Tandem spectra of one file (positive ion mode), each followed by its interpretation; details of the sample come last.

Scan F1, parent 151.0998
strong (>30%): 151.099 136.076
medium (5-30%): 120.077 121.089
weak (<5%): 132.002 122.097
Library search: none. No formula scored well. Neutral losses: CH2O to 121.089. Small ions: 122.097 C8H12N+. RT 166 s.

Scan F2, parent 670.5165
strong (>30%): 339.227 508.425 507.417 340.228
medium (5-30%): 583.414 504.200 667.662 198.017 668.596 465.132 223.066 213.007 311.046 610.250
Best ion formula, uncertain: C35H73O11+. The selected precursor is its M+1 isotope peak. RT 324 s.

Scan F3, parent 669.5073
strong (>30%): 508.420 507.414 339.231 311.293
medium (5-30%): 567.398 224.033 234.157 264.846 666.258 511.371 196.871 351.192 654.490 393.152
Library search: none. Tentative formulas, best first: C37H69N2O8+ (score 0.11, explains 76%). RT 440 s.

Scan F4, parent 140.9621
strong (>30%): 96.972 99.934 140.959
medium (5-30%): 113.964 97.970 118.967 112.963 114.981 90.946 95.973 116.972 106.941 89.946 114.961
Reads as inorganic or metal-containing ion. RT 451 s.

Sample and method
Source: Homo sapiens
Instrument: maXis
Study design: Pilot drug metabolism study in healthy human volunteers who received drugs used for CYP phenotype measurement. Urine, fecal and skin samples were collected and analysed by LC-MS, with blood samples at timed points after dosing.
Sample metadata: run type: standard
Study: DrugMetabolism
